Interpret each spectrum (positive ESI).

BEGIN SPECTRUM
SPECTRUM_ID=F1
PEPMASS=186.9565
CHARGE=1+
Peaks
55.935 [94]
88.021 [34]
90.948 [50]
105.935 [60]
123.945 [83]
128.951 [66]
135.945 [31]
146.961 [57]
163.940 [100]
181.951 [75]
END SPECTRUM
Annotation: Likely inorganic or metal-containing ion. (p = 0.80). tR 0.1 min.

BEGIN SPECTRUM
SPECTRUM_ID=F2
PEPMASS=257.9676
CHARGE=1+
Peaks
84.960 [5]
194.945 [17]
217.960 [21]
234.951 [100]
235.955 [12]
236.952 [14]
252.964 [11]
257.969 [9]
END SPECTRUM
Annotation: Likely inorganic or metal-containing ion. (p = 0.80). tR 0.1 min.

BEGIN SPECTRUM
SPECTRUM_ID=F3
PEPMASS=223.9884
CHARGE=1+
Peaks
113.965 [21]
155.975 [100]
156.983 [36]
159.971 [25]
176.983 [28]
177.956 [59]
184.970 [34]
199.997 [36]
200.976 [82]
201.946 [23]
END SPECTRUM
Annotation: Likely inorganic or metal-containing ion. (p = 0.80). tR 0.1 min.

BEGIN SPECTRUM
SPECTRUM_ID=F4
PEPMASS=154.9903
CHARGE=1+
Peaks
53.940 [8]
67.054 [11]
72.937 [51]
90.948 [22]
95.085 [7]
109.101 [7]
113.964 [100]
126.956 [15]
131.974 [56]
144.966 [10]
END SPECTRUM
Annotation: Likely inorganic or metal-containing ion. (p = 0.80). tR 0.1 min.

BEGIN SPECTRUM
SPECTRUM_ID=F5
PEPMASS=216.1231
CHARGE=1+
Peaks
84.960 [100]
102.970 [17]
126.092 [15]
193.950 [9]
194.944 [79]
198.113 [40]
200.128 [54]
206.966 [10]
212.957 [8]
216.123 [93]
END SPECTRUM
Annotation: Best ion formula, uncertain: C10H18NO4+. tR 0.2 min.

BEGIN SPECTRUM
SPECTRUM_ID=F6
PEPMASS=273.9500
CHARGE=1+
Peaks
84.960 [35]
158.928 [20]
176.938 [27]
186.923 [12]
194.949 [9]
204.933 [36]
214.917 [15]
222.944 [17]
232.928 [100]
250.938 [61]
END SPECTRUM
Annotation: Likely inorganic or metal-containing ion. (p = 0.80). tR 0.2 min.

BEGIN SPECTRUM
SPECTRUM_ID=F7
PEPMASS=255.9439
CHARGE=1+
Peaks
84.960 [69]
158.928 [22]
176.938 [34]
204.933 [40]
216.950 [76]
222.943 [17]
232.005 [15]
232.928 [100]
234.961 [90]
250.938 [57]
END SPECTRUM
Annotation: Likely inorganic or metal-containing ion. (p = 0.80). tR 0.2 min.

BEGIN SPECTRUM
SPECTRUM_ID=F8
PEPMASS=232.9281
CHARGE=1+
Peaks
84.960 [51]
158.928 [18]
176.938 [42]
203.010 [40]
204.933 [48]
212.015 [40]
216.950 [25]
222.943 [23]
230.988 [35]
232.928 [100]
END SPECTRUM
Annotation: Neutral losses: CO to 204.933, C2H2O3 to 158.928. No confident formula. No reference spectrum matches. tR 0.2 min.

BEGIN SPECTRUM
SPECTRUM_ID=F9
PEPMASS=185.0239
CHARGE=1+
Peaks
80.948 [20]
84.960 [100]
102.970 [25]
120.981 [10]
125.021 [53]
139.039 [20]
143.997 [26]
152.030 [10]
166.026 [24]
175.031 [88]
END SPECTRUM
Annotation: Reads as calcium adduct ion (CaC5H9N2O3+). This scan alone may not settle the call. (p = 0.91). tR 0.2 min.

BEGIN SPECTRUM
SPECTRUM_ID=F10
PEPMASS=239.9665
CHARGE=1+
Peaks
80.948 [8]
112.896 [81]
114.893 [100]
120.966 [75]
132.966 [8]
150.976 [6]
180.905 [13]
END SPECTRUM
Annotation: Likely inorganic or metal-containing ion. (p = 0.80). tR 0.2 min.

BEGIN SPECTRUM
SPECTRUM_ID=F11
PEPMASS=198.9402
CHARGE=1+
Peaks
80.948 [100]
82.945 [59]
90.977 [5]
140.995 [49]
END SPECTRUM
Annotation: Likely inorganic or metal-containing ion. (p = 0.80). tR 0.2 min.

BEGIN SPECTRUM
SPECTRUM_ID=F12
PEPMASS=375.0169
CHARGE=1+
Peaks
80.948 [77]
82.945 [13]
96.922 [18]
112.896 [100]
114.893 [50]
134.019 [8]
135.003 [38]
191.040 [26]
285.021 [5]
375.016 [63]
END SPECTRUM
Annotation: Likely inorganic or metal-containing ion. (p = 0.80). tR 0.3 min.

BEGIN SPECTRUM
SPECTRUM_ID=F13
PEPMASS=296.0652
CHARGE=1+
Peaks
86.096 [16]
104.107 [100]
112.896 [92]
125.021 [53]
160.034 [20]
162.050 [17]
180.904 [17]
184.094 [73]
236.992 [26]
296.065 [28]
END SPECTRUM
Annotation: Composition C8H20KNO6P+; not identified further. This scan alone may not settle the call. tR 0.3 min.

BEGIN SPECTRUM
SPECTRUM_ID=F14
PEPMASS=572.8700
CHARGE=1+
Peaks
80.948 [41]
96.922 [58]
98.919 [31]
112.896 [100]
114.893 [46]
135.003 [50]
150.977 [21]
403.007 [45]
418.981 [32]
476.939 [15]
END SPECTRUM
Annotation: Likely inorganic or metal-containing ion. (p = 0.80). tR 0.3 min.

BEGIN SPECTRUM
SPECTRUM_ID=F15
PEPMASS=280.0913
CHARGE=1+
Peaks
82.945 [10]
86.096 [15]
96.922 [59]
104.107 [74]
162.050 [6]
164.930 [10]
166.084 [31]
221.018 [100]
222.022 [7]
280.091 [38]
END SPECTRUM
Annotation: [M+Na]+ of C8H20NO6P, probably Glycero-3-phosphocholine, C[N+](C)(C)CCOP(=O)([O-])OCC(O)CO. This scan alone may not settle the call. (p = 0.80). tR 0.3 min.
Peak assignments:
280.091 precursor
221.018 C5H11NaO6P+ from *CCOP(=O)([O-])OCC(O)CO
104.107 C5H14NO+ choline
86.096 C5H12N+
Structure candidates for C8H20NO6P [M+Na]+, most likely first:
Glycero-3-phosphocholine, C[N+](C)(C)CCOP(=O)([O-])OCC(O)CO, p=0.80
beta-glycerylphosphocholine, C[N+](C)(C)CCOP(=O)([O-])OC(CO)CO, p=0.06
not listed, p=0.14

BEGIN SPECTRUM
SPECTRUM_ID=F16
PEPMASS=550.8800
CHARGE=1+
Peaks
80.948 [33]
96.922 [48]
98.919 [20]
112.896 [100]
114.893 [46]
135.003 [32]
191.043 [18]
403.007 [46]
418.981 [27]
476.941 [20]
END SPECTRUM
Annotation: Likely inorganic or metal-containing ion. (p = 0.80). tR 0.3 min.

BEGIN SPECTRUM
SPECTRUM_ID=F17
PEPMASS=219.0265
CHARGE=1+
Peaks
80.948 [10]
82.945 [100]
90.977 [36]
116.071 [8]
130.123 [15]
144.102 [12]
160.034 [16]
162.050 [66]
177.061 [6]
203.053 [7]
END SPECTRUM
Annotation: No confident formula. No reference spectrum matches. tR 0.3 min.

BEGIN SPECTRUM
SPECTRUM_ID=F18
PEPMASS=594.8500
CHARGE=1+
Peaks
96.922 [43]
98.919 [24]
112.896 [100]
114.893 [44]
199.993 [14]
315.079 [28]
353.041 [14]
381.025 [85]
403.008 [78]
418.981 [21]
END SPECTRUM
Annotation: Likely inorganic or metal-containing ion. This scan alone may not settle the call. (p = 0.78). tR 0.3 min.

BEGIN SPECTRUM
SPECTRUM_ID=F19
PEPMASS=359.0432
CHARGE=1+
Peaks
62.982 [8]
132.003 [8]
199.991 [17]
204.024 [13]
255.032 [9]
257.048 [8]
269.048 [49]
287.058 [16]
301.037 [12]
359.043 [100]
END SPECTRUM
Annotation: Ranked ion formulas (unconfirmed): C15H11N4O5S+ (95% of fragment height). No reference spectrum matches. tR 0.3 min.

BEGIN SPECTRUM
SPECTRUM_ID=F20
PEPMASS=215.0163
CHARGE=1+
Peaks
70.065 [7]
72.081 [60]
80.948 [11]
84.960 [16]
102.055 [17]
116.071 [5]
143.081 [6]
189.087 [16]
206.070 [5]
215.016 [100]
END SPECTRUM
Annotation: No confident formula. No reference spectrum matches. tR 0.3 min.

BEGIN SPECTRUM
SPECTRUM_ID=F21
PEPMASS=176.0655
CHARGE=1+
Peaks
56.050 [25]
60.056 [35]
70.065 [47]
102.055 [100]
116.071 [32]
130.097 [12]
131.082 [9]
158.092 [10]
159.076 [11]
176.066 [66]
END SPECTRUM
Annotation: Best ion formula, uncertain: C5H10N3O4+. This spectrum alone may not be enough to confirm it. (p = 0.71). tR 0.4 min.
Peak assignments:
176.066 precursor
102.055 C4H8NO2+ (loss of CH2N2O2)
70.065 C4H8N+
56.050 C3H6N+
Structure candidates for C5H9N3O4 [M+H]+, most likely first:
Guanidinosuccinate, N=C(N)NC(CC(=O)O)C(=O)O, p=0.43
not listed, p=0.57

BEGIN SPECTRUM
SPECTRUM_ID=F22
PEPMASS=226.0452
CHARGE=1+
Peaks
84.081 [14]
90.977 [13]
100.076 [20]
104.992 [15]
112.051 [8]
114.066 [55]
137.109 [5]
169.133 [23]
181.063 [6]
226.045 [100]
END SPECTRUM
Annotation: No confident formula. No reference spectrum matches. tR 0.4 min.

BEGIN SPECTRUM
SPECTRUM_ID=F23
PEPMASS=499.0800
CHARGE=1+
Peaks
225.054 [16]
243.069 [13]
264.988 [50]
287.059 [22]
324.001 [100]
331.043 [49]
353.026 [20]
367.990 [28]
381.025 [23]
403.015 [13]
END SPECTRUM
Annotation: Reads as iron adduct ion (FeC16H29NO11S+). (p = 0.56). tR 0.4 min.

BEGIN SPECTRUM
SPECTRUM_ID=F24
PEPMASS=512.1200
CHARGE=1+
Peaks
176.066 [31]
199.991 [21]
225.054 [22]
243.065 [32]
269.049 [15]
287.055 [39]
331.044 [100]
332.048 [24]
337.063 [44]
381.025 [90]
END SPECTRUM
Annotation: Ranked ion formulas (unconfirmed): C20H27NNaO11S+ (97% of fragment height). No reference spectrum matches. tR 0.4 min.

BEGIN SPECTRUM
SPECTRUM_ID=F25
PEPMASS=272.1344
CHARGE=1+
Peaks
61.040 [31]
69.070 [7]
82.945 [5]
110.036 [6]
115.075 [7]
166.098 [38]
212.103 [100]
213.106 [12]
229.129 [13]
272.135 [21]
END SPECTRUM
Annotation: Ion C10H18N5O4+, likely [M+H]+ of C10H17N5O4; structure open. Class: Carboxylic acids and derivatives. (p = 0.86). tR 0.4 min.
Peak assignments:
272.135 precursor
229.129 C9H17N4O3+ (loss of HNCO)
212.103 C9H14N3O3+ (loss of CH4N2O)
166.098 C8H12N3O+
115.075 C6H11O2+
69.070 C5H9+

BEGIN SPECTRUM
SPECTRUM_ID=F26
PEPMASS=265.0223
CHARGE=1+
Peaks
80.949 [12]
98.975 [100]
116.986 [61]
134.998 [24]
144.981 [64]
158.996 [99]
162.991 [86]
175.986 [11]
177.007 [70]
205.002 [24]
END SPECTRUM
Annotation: Reads as calcium adduct ion (CaC7H13O8+). (p = 0.92). tR 0.4 min.

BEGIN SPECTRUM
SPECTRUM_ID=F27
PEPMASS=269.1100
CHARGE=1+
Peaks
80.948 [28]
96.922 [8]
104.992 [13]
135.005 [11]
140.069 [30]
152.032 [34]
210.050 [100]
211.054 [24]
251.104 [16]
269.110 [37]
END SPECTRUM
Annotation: Ion C10H18N2NaO5+, likely [M+Na]+ of C10H18N2O5; structure open. (p = 0.89). tR 0.4 min.
Peak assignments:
269.110 precursor
152.032 C5H7NNaO3+
140.069 C5H11NNaO2+
135.005 C5H4NaO3+
Structure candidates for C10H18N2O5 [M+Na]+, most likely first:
gamma-glutamylvaline, CC(C)C(NC(=O)CCC(N)C(=O)O)C(=O)O, p=0.10
2-amino-5-[[(1S)-1-carboxybutyl]amino]-5-oxopentanoic acid, CCCC(NC(=O)CCC(N)C(=O)O)C(=O)O, p=0.04
not listed, p=0.86

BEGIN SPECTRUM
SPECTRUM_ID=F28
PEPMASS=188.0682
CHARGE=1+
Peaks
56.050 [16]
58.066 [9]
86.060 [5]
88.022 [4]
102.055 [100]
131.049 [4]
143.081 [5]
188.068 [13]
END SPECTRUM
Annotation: [M+Na]+ of C9H11NO2, probably Phenylalanine, NC(Cc1ccccc1)C(=O)O. Another ion of the same compound would help confirm this. (p = 0.72). tR 0.5 min.
Peak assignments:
188.068 precursor
131.049 C9H7O+ (loss of H4NNaO)
102.055 C4H8NO2+ (loss of C5H3Na)
86.060 C4H8NO+
58.066 C3H8N+
56.050 C3H6N+

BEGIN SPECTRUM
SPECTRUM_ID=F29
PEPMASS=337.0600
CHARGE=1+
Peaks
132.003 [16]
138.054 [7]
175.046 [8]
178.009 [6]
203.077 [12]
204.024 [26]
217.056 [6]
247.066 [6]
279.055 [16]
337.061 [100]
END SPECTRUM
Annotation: Ranked ion formulas (unconfirmed): C13H13N4O5S+ (83% of fragment height). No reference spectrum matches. tR 0.5 min.

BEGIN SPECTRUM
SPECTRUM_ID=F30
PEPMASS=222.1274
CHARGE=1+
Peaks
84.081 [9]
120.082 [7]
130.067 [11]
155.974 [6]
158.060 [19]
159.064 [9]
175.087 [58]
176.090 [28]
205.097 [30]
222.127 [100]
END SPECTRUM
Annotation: Fragments with one fitting formula: 84.081 C5H10N+. No confident formula. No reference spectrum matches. tR 0.5 min.

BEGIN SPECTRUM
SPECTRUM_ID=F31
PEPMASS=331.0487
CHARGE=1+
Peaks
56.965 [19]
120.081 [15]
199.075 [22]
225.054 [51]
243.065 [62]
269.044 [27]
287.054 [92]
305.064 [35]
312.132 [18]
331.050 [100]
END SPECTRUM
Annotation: Reads as calcium adduct ion (CaC15H15O6+). (p = 0.77). tR 0.5 min.

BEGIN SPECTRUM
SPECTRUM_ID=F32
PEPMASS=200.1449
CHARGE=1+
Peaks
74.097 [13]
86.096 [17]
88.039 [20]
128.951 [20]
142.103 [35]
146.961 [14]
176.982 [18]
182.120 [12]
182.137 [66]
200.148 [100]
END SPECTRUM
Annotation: Fragments with one fitting formula: 86.096 C5H12N+, 74.097 C4H12N+. No confident formula. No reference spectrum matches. tR 0.5 min.

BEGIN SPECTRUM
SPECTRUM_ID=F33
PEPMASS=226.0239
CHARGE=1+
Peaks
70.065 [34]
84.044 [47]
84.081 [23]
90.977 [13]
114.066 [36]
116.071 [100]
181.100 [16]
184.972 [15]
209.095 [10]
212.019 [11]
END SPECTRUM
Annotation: No confident formula. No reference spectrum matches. tR 0.5 min.

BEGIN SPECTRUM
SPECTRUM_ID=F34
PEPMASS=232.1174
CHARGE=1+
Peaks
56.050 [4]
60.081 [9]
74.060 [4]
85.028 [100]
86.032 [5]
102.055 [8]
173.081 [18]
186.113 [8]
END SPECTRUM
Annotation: Composition C10H18NO5+; not identified further. Class: Carboxylic acids and derivatives. This scan alone may not settle the call. (p = 0.92). tR 0.5 min.
Peak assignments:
186.113 C9H16NO3+ (loss of CH2O2)
173.081 C8H13O4+ (loss of C2H5NO)
102.055 C4H8NO2+
85.028 C4H5O2+
74.060 C3H8NO+
60.081 C3H10N+
56.050 C3H6N+

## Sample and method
Organism: Homo sapiens
Mass spectrometer: Q Exactive
Preparation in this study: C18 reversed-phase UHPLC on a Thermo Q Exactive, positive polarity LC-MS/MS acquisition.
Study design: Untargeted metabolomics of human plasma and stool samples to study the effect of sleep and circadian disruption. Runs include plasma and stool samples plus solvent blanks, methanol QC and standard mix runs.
Method: C18 RP-UHPLC, positive mode, Q Exactive
Material: blood plasma
Data set: ONR HumanStudy
